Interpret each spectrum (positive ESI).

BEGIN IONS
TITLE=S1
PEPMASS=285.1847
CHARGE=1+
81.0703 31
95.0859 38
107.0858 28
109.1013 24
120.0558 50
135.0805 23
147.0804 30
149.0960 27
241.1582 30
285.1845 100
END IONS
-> Composition C19H25O2+; not identified further. Confidence 1.00. Observed at 9.3 min.

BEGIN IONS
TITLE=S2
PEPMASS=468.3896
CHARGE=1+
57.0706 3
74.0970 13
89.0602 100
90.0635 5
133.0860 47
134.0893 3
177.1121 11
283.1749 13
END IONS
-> C24H54NO7+; most likely C24H50O7 as [M+NH4]+. No structure assigned. Class: Organooxygen compounds. Confidence 0.81. Observed at 9.5 min.
Chance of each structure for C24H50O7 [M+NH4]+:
  Hexaethylene glycol monododecyl ether, CCCCCCCCCCCCOCCOCCOCCOCCOCCOCCO, p=0.18
  CCCCCCCCCCC(C)OCCOCCOCCOCCOCCOCCO (in silico), p=0.06
  CCCCCCCC(CCCC)OCCOCCOCCOCCOCCOCCO, p=0.06
  CCCCCCCCCC(CC)OCCOCCOCCOCCOCCOCCO (in silico), p=0.03
  other, p=0.67

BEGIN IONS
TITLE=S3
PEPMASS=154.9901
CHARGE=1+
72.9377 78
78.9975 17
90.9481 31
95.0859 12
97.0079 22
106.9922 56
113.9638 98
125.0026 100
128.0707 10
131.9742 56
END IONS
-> Likely iron adduct ion: FeC4H7N2O+. Confidence 0.90. Observed at 9.5 min.

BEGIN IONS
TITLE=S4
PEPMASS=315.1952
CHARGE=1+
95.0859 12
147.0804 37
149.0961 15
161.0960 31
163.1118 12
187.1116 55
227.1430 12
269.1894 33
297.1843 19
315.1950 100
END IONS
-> Neutral losses: H2O to 297.1843, CH2O2 to 269.1894. C20H27O3+; most likely C20H26O3 as [M+H]+. No structure assigned. Class: Prenol lipids. Confidence 0.72. Observed at 9.5 min.

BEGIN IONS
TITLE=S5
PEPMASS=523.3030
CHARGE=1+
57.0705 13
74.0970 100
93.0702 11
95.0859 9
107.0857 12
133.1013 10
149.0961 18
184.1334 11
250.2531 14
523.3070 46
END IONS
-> Ion formula probably C30H44NaO6+. Another ion of the same compound would help confirm this. Some main peaks are unassigned, so the spectrum may be mixed. Observed at 9.5 min.

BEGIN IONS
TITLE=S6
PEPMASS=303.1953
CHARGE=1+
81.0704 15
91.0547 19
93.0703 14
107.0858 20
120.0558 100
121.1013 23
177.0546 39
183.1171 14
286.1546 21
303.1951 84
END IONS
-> Composition C19H27O3+; not identified further. Confidence 1.00. Observed at 9.3 min.

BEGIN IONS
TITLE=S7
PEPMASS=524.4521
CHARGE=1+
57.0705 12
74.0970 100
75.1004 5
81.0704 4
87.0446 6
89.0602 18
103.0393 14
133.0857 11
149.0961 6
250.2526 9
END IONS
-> Ion formula probably C28H62NO7+. A better scan would help confirm this. Confidence 0.88. Observed at 9.6 min.

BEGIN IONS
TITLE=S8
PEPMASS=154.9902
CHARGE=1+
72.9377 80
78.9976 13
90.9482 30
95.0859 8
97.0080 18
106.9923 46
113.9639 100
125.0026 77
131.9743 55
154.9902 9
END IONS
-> Likely iron adduct ion: FeC4H7N2O+. Confidence 0.90. Observed at 9.3 min.

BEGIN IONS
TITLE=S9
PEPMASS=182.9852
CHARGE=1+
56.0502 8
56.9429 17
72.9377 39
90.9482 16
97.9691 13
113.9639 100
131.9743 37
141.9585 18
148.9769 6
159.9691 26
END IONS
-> Likely inorganic or metal-containing ion. Confidence 0.80. Observed at 9.3 min.

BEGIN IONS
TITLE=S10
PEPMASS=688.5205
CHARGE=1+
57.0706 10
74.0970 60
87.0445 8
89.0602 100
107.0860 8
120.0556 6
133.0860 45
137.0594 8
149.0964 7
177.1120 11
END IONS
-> Ion formula probably C34H74NO12+. Confidence 0.64. Observed at 9.4 min.

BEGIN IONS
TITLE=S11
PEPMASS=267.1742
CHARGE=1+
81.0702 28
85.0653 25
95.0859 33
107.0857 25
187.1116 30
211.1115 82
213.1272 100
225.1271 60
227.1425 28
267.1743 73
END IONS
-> Neutral losses: C3H6 to 225.1271, C4H8 to 211.1115. Ion formula probably C19H23O+. Confidence 0.85. Observed at 9.6 min.
Chance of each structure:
  Methyltrienolone, CC1(O)CCC2C3CCC4=CC(=O)CCC4=C3C=CC21C as [M+H-H2O]+, p=0.24
  C=C1CC2=C3C=CC4(C)CCCC4C3CCC2=CC1=O as [M+H]+, p=0.07
  C=C1CCC2(C)C=CC3=C4CCC(=O)C=C4CCC3C12 as [M+H]+, p=0.04
  other, p=0.65

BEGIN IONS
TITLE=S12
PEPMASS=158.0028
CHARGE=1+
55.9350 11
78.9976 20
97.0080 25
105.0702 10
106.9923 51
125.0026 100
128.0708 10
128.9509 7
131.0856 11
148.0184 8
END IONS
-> Not annotated. Observed at 9.5 min.

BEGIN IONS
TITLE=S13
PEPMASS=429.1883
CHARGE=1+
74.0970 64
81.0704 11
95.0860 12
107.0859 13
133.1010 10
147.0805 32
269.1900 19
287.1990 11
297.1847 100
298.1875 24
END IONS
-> Small ions: 107.0859 C8H11+, 95.0860 C7H11+, 81.0704 C6H9+, 74.0970 C4H12N+. Observed at 9.5 min.

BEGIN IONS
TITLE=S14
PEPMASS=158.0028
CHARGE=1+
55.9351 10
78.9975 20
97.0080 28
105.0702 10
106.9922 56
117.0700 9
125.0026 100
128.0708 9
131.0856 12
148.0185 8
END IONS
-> Unassigned. Observed at 9.4 min.

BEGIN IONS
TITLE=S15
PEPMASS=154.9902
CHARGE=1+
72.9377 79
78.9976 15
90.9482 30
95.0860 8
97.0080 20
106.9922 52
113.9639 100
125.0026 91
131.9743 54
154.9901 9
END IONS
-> Likely iron adduct ion: FeC4H7N2O+. Confidence 0.90. Observed at 9.4 min.

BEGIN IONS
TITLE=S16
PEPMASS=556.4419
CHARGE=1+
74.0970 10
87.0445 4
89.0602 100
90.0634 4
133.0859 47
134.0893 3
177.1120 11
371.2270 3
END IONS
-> Tentatively Octaethylene glycol monododecyl ether, CCCCCCCCCCCCOCCOCCOCCOCCOCCOCCOCCOCCO or a related isomer (C28H58O9, [M+NH4]+). Class: Organooxygen compounds. Confidence 0.53. Observed at 9.5 min.
Chance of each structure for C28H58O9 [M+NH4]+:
  Octaethylene glycol monododecyl ether, CCCCCCCCCCCCOCCOCCOCCOCCOCCOCCOCCOCCO, p=0.42
  other, p=0.58

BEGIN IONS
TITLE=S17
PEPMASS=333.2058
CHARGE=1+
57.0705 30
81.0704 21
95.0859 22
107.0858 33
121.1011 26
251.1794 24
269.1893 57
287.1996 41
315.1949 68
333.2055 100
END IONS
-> C20H29O4+; most likely C20H28O4 as [M+H]+. No structure assigned. Confidence 0.92. Observed at 9.5 min.

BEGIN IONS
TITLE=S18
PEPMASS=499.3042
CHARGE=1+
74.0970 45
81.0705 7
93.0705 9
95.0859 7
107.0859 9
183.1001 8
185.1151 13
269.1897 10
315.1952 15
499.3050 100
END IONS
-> Ion formula probably C30H43O6+. A better scan would help confirm this. Confidence 0.66. Observed at 9.2 min.

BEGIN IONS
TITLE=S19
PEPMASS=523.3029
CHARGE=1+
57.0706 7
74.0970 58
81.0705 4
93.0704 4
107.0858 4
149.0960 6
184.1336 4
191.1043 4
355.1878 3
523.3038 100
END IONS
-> Ion formula probably C30H44NaO6+. Another ion of the same compound would help confirm this. Observed at 9.3 min.

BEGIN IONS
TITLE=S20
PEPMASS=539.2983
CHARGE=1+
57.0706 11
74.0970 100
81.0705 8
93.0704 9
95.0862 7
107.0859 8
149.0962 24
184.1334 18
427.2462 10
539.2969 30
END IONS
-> Ion formula probably C30H44NaO7+. Some main peaks are unassigned, so the spectrum may be mixed. Observed at 9.4 min.

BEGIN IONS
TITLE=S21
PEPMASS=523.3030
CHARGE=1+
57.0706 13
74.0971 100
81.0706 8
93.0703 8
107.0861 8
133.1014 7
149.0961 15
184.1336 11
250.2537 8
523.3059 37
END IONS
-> Ion formula probably C30H44NaO6+. Another ion of the same compound would help confirm this. Some main peaks are unassigned, so the spectrum may be mixed. Observed at 9.4 min.

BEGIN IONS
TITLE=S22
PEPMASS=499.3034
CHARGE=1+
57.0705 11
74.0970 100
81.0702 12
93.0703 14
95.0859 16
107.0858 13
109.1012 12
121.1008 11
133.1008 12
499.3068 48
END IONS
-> Small ions: 107.0858 C8H11+, 95.0859 C7H11+, 93.0703 C7H9+, 81.0702 C6H9+, 74.0970 C4H12N+. Observed at 9.5 min.

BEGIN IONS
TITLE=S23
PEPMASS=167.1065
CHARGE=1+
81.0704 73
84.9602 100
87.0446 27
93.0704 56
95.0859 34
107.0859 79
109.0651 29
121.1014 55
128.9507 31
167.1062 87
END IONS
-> Neutral losses: C2H4O2 to 107.0859. C10H15O2+; most likely C10H14O2 as [M+H]+. No structure assigned. Confidence 0.92. Observed at 9.5 min.

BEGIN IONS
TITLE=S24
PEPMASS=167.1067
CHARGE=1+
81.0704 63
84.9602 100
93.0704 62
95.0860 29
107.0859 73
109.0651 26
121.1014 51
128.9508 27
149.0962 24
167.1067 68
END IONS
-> Neutral losses: C2H4O2 to 107.0859. C10H15O2+; most likely C10H14O2 as [M+H]+. No structure assigned. Confidence 0.92. Observed at 9.4 min.

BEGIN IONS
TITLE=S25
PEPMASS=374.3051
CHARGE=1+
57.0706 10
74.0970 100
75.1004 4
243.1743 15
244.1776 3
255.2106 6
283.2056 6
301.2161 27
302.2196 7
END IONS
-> Composition C24H40NO2+; not identified further. A better scan would help confirm this. Confidence 0.96. Observed at 9.3 min.

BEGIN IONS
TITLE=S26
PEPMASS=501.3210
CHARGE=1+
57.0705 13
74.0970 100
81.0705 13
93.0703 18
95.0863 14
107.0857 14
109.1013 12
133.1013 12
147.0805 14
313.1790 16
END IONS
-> Ion formula probably C30H45O6+. Confidence 0.81. Observed at 9.4 min.
Chance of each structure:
  C=C(C)CC=CC(=C)CC(C)C1OC(=O)C(C)C=CC=CC(O)C(O)C=CCCC2CCC(O2)C1O as [M+H]+, p=0.06
  Cucurbitacin F, CC(C)(O)C=CC(=O)C(C)(O)C1C(O)CC2(C)C3CC=C4C(CC(O)C(O)C4(C)C)C3(C)C(=O)CC12C as [M+H-H2O]+, p=0.05
  other, p=0.89

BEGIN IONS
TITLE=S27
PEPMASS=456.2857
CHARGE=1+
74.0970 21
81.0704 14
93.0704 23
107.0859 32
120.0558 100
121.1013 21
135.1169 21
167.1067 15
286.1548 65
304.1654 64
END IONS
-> Small ions: 135.1169 C10H15+, 120.0558 C6H6N3+, 107.0859 C8H11+, 93.0704 C7H9+, 74.0970 C4H12N+. Candidate ion formulas, none certain: C26H38N3O4+ (92% of fragment height). Top candidate: [M+H]+ of C26H37N3O4. Observed at 9.3 min.

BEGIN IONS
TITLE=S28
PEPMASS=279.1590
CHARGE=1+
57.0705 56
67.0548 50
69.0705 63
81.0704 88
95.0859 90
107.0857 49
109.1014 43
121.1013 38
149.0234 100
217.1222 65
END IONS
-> C16H23O4+; most likely C16H22O4 as [M+H]+. No structure assigned. A better scan would help confirm this. Confidence 0.90. Observed at 9.6 min.
Chance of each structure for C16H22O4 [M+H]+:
  bis(2-methylpropyl) benzene-1,4-dicarboxylate, CC(C)COC(=O)c1ccc(C(=O)OCC(C)C)cc1, p=0.04
  Dibutyl phthalate, CCCCOC(=O)c1ccccc1C(=O)OCCCC, p=0.03
  Dibutyl terephthalate, CCCCOC(=O)c1ccc(C(=O)OCCCC)cc1, p=0.03
  other, p=0.90

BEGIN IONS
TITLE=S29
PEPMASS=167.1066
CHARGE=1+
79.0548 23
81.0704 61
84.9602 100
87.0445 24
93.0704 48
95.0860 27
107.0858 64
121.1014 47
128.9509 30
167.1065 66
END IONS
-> Neutral losses: C2H4O2 to 107.0858. C10H15O2+; most likely C10H14O2 as [M+H]+. No structure assigned. Confidence 0.92. Observed at 9.3 min.

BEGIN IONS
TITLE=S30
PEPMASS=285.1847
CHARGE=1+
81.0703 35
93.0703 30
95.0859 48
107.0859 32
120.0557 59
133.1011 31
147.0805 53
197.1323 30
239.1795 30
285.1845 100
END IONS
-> Neutral losses: CH2O2 to 239.1795. Composition C19H25O2+; not identified further. Confidence 1.00. Observed at 9.2 min.

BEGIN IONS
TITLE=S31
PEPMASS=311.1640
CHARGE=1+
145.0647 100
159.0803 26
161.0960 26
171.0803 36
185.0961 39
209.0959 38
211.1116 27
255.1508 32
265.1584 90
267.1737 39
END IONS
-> Neutral losses: CH2O2 to 265.1584. C20H23O3+; most likely C20H22O3 as [M+H]+. No structure assigned. Confidence 0.83. Observed at 9.3 min.
Chance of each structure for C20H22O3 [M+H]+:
  Cc1c2c(cc3occc13)C1(C)CC=CC(C)(C(=O)O)C1CC2 (in silico), p=0.10
  C=C(C)c1cc2c(cc1O)C1(C)CCC3=C(COC3=O)C1CC2, p=0.04
  other, p=0.86

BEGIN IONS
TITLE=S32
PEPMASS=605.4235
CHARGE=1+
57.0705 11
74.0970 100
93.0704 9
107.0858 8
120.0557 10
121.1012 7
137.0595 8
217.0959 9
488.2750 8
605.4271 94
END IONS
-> Composition C30H62NaO10+; not identified further. Another ion of the same compound would help confirm this. Observed at 9.6 min.

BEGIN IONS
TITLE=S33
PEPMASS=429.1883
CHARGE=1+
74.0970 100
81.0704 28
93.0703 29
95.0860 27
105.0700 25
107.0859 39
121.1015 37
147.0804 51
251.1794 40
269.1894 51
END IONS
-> C22H30NaO7+; most likely C22H30O7 as [M+Na]+. No structure assigned. A better scan would help confirm this. Confidence 0.72. Observed at 9.3 min.

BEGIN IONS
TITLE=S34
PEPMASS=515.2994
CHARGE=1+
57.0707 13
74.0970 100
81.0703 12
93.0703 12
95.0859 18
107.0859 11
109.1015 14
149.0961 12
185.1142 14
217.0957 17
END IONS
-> Ion formula probably C30H43O7+. Observed at 9.5 min.

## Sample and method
Source given for the study: environmental samples
MS platform: Q Exactive HF
Preparation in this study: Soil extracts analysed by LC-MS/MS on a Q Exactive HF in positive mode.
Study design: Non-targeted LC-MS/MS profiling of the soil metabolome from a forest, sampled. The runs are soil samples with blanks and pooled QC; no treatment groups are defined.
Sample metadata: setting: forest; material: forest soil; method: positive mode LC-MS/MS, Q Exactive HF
Project: Tuebingen Forest Soil Meta-Metabolome
MassIVE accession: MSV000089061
